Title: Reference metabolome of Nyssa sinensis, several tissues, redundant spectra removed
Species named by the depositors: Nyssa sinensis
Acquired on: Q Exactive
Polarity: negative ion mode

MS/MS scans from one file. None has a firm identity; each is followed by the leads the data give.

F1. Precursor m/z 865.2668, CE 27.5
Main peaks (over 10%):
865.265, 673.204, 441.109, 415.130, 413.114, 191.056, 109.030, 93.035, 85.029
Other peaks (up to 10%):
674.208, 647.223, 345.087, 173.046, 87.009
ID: Low-mass fragments fit 109.030 C6H5O2-, 93.035 C6H5O-, 87.009 C3H3O3-, 85.029 C4H5O2-. Often a marker: 93.035 (phenolate); isomers are possible.

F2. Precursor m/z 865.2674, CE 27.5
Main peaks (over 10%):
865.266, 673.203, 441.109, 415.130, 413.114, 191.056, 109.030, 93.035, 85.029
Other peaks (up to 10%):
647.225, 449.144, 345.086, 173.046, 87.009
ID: Low-mass fragments fit 109.030 C6H5O2-, 93.035 C6H5O-, 87.009 C3H3O3-, 85.029 C4H5O2-. Often a marker: 93.035 (phenolate); isomers are possible.

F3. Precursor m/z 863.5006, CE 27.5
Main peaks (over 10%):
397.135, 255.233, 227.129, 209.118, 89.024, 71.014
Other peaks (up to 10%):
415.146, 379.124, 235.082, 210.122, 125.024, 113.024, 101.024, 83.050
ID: Main product ions: 397.135 C15H25O12-, 255.233 C16H31O2-, 227.129 C12H19O4-, 209.118 C12H17O3-, 89.024 C3H5O3-, 71.014 C3H3O2-. Tentative composition C43H75O17-.

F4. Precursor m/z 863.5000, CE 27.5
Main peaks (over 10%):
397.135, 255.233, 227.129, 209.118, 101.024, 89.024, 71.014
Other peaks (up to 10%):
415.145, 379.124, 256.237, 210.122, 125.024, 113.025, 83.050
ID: Tentative composition C43H75O17-.

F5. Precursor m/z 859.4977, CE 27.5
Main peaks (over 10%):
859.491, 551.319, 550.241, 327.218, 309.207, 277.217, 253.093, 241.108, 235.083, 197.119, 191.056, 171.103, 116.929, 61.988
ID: Low-mass fragments fit 171.103 C9H15O3-.

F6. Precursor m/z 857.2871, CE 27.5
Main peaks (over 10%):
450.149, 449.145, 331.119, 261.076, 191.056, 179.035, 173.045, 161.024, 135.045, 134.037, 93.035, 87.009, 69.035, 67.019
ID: Low-mass fragments fit 93.035 C6H5O-, 87.009 C3H3O3-, 69.035 C4H5O-, 67.019 C4H3O-. Often a marker: 93.035 (phenolate); isomers are possible.

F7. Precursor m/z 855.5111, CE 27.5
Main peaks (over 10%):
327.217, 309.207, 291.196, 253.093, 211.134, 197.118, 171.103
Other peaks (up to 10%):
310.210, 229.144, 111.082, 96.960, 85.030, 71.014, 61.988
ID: Low-mass fragments fit 171.103 C9H15O3-, 111.082 C7H11O-, 85.030 C4H5O2-, 71.014 C3H3O2-.

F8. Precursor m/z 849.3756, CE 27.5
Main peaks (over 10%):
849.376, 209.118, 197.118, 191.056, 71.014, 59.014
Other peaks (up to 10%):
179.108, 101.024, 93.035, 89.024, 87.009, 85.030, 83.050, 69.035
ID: Tentative composition C39H61O20-.

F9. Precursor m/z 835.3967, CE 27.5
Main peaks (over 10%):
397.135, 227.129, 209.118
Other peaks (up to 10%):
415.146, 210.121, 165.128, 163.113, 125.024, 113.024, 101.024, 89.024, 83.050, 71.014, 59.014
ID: Low-mass fragments fit 101.024 C4H5O3-, 89.024 C3H5O3-, 83.050 C5H7O-, 71.014 C3H3O2-, 59.014 C2H3O2-.

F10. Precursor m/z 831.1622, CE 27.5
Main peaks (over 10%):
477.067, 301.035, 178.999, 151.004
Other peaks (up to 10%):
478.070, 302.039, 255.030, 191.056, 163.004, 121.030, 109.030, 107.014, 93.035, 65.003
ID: Tentative composition C37H35O22-.

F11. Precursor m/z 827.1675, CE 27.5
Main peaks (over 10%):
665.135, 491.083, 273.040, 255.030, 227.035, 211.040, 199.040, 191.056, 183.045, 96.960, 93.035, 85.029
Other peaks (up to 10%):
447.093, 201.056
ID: Likely formula C38H36O21 ([M-H]-, ion C38H35O21-).

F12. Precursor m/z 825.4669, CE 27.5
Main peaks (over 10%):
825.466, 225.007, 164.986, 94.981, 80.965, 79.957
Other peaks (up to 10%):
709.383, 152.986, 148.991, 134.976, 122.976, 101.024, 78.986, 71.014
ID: Tentative composition C40H73O15S-.

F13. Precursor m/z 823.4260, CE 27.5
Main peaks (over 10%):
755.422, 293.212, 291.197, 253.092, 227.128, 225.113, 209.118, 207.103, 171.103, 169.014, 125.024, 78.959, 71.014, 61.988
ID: Low-mass fragments fit 171.103 C9H15O3-, 125.024 C6H5O3-, 71.014 C3H3O2-.

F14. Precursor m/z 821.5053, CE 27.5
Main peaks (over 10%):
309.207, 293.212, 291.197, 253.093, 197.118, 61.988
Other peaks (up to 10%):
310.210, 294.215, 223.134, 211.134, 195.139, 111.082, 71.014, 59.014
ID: Low-mass fragments fit 111.082 C7H11O-, 71.014 C3H3O2-, 59.014 C2H3O2-.

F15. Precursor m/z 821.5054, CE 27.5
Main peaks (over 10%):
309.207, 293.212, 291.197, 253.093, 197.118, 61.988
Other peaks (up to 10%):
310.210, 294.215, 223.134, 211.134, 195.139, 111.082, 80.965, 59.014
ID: Low-mass fragments fit 111.082 C7H11O-, 59.014 C2H3O2-.

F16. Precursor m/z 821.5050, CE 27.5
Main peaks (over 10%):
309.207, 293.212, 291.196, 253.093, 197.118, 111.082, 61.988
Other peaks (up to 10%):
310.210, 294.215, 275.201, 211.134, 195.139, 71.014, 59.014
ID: Low-mass fragments fit 111.082 C7H11O-, 71.014 C3H3O2-, 59.014 C2H3O2-.

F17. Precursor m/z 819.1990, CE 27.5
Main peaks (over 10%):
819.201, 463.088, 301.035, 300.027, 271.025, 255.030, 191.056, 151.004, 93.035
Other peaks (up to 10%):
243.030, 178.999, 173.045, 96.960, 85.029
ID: Likely formula C37H40O21 ([M-H]-, ion C37H39O21-).

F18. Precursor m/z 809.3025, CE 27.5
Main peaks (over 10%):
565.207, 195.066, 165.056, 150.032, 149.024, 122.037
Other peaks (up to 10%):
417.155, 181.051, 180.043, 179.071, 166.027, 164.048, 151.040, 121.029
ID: Main product ions: 565.207 C31H33O10-, 417.155 C22H25O8-, 195.066 C10H11O4-, 165.056 C9H9O3-, 151.040 C8H7O3-, 149.024 C8H5O3-. [M-H]- of C42H50O16; a weak lead is COc1cc(C(O)C(CO)Oc2c(OC)cc(C3OCC4C(c5cc(OC)c(OC(CO)C(O)c6ccc(O)c(OC)c6)c(OC)c5)OCC34)cc2OC)ccc1O or something close to it.
Ranked candidates for C42H50O16 [M-H]-: COc1cc(C(O)C(CO)Oc2c(OC)cc(C3OCC4C(c5cc(OC)c(OC(CO)C(O)c6ccc(O)c(OC)c6)c(OC)c5)OCC34)cc2OC)ccc1O, p=17%; COc1cc(C(O)C(CO)Oc2ccc(C(O)C(CO)Oc3c(OC)cc(C4OCC5C(c6cc(OC)c(O)c(OC)c6)OCC45)cc3OC)cc2OC)ccc1O, p=8%; COc1cc(C(O)C(CO)Oc2c(OC)cc(C3OCC4C(c5cc(OC)c(OC(CO)C(O)c6cccc(O)c6OC)c(OC)c5)OCC34)cc2OC)ccc1O, p=3%; other, p=72%

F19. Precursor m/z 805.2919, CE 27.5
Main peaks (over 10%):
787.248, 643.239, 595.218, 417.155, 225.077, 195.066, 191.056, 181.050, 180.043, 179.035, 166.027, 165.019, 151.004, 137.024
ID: Assigned ions: 195.066 C10H11O4-, 191.056 C7H11O6-, 165.019 C8H5O4-. [M-H]- of C39H50O18; a weak lead is COc1cc(C(O)C(CO)Oc2c(OC)cc(C3OCC4C(c5cc(OC)c(OC6OC(CO)C(O)C(O)C6O)c(OC)c5)OCC34)cc2OC)cc(OC)c1O or something close to it. Class: Lignan glycosides.

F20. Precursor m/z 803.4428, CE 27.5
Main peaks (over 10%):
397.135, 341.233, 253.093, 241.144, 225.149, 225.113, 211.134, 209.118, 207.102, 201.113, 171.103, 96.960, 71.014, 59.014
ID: Peaks explained: 341.233 C19H33O5-, 225.113 C12H17O4-, 211.134 C12H19O3-, 209.118 C12H17O3-, 171.103 C9H15O3-, 71.014 C3H3O2-. Tentative composition C40H67O16-.

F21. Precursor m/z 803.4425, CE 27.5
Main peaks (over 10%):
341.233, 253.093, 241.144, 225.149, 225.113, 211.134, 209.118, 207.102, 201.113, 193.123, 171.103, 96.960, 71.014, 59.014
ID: Peaks explained: 341.233 C19H33O5-, 225.113 C12H17O4-, 211.134 C12H19O3-, 209.118 C12H17O3-, 171.103 C9H15O3-, 71.014 C3H3O2-. Tentative composition C40H67O16-.

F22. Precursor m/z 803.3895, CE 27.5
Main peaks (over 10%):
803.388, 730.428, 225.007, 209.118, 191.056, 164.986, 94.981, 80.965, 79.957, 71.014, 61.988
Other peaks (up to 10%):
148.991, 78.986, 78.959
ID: Low-mass fragments fit 71.014 C3H3O2-.

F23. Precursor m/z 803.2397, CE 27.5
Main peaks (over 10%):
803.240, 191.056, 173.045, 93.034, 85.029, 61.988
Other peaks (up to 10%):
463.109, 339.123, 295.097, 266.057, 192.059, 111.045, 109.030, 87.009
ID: Tentative composition C38H43O19-.

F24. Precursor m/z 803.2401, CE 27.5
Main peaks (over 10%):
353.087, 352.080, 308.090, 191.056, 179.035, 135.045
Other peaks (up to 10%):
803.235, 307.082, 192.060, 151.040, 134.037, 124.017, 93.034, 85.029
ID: Tentative composition C38H43O19-. Class: Organooxygen compounds.

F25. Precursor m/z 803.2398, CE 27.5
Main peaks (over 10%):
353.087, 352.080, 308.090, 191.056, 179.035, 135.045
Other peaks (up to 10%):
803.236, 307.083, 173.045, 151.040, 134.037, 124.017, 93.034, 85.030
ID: Tentative composition C38H43O19-.

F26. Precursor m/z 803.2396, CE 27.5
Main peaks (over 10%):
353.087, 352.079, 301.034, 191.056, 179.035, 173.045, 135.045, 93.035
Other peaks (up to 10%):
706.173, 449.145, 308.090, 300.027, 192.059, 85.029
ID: Tentative composition C38H43O19-.

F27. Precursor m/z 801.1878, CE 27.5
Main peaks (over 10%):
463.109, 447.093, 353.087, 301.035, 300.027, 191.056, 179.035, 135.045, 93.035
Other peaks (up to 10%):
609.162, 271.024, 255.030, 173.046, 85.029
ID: Low-mass fragments fit 93.035 C6H5O-, 85.029 C4H5O2-.

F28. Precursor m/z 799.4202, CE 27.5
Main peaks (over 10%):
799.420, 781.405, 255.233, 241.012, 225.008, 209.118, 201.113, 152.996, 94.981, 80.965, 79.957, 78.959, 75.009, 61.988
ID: Low-mass fragments fit 75.009 C2H3O3-.

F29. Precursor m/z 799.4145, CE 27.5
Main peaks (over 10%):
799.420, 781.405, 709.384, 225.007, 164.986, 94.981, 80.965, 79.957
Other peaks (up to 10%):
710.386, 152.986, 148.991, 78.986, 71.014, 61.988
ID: Mass differences fit H2O to 781.405. Low-mass fragments fit 71.014 C3H3O2-.
